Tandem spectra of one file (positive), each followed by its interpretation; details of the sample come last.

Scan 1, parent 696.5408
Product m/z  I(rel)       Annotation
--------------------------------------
696.5369     1.00         C40H74NO8+ precursor
679.3987     0.12
600.5074     0.12
599.5064     0.21
535.4875     0.15         C38H63O+
534.4863     0.28         C34H64NO3+
518.4861     0.39         C38H62+•
517.4801     0.41
516.4769     0.84         C34H62NO2+
504.4739     0.12
442.3119     0.10
368.3123     0.23
355.3018     0.14
280.2618     0.12
277.2720     0.10
276.2677     0.48         C19H34N+
272.2538     0.09
263.2534     0.12
262.2510     0.24
259.2426     0.27         C19H31+
258.2430     0.15         C15H32NO2+
247.2390     0.09
245.2276     0.20
233.2245     0.12
191.1768     0.14
177.1131     0.14
89.0593      0.18
56.0486      0.18         C3H6N+
Call: C40H74NO8+; most likely C40H73NO8 as [M+H]+. No structure assigned. Class: Sphingolipids. Eluted at 962 s.

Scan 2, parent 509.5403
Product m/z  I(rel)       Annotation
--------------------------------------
414.3027     0.04
397.3633     0.06
328.2996     0.04
326.2843     0.09
271.2278     0.05
243.1938     0.02
239.1044     0.05
231.1949     0.04
190.1584     0.11
188.1407     0.21
153.0086     0.04
146.0952     0.10
146.0613     0.09
132.0839     0.04
124.9967     0.20
116.1043     0.23
97.1002      0.04
88.0733      0.10
71.0860      1.00         C5H11+
59.0497      0.05         C3H7O+
57.0699      0.37         C4H9+
55.0539      0.08         C4H7+
Call: Tentative composition C33H69N2O+. Eluted at 958 s.
Possible structures for C33H68N2O [M+H]+ (probability): 1,1,3,3-tetraoctylurea, CCCCCCCCN(CCCCCCCC)C(=O)N(CCCCCCCC)CCCCCCCC: 0.12 | none of these: 0.88

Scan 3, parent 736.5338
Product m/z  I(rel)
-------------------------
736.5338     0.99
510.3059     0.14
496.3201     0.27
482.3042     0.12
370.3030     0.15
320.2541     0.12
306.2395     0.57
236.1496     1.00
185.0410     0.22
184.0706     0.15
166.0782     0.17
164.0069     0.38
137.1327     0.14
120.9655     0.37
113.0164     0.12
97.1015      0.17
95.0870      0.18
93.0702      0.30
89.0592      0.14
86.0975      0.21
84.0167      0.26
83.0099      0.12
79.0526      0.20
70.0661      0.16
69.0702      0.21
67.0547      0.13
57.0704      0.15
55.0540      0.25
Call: Fragments with one fitting formula: 137.1327 C10H17+, 97.1015 C7H13+, 93.0702 C7H9+, 89.0592 C4H9O2+, 69.0702 C5H9+, 67.0547 C5H7+, 57.0704 C4H9+, 55.0540 C4H7+. Eluted at 962 s.

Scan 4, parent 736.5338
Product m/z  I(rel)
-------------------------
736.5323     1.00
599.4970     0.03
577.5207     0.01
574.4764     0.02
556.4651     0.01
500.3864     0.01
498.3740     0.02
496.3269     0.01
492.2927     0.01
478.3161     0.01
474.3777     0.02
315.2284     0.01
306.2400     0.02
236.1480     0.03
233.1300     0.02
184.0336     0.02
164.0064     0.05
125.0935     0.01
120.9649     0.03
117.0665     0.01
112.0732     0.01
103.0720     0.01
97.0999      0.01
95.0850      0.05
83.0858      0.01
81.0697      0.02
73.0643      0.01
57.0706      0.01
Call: Fragments with one fitting formula: 95.0850 C7H11+, 83.0858 C6H11+, 81.0697 C6H9+. Eluted at 961 s.

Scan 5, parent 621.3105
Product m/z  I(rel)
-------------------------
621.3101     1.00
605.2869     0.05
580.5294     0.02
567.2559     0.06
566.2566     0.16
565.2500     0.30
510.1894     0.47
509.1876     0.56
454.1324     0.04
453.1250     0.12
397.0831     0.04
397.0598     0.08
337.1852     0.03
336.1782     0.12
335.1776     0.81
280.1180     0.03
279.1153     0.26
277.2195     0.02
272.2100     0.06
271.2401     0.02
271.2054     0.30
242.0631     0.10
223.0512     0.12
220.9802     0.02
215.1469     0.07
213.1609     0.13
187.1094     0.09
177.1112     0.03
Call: Tentative composition C33H51O7P2+. A better scan would help confirm this. Eluted at 960 s.

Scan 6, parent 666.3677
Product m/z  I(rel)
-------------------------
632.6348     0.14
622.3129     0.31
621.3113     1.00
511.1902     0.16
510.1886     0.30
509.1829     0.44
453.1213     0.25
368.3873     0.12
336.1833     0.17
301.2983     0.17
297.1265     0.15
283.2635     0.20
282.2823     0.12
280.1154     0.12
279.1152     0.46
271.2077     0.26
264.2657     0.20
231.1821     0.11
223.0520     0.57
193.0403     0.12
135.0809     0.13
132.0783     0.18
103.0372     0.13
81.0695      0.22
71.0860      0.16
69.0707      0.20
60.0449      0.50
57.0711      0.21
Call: Fragments with one fitting formula: 135.0809 C9H11O+, 81.0695 C6H9+, 71.0860 C5H11+, 60.0449 C2H6NO+. Ranked ion formulas (unconfirmed): C29H57NNaO14+ 0.14. Eluted at 961 s.

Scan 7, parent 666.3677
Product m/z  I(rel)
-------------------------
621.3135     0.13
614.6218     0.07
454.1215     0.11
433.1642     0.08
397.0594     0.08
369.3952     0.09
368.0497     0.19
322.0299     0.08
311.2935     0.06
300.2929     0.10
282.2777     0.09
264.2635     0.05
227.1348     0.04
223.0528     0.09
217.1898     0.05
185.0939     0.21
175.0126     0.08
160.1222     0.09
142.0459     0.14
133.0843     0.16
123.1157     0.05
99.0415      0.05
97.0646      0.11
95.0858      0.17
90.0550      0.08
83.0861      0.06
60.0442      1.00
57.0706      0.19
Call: Fragments with one fitting formula: 97.0646 C6H9O+, 95.0858 C7H11+, 90.0550 C3H8NO2+, 83.0861 C6H11+, 60.0442 C2H6NO+. Eluted at 962 s.

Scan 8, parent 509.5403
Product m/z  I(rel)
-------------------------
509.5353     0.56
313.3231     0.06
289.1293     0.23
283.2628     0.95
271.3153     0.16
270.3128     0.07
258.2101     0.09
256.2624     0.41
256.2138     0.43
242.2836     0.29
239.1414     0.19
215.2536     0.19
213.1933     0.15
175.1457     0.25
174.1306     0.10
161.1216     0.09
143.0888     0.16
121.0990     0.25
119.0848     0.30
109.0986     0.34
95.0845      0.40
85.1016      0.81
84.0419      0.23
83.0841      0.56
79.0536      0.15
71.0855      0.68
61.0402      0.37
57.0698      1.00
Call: Fragments with one fitting formula: 85.1016 C6H13+, 71.0855 C5H11+, 57.0698 C4H9+. Eluted at 958 s.

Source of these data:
Source: Tolypocladium inflatum
MS platform: 6545 Q-TOF LC/MS
Preparation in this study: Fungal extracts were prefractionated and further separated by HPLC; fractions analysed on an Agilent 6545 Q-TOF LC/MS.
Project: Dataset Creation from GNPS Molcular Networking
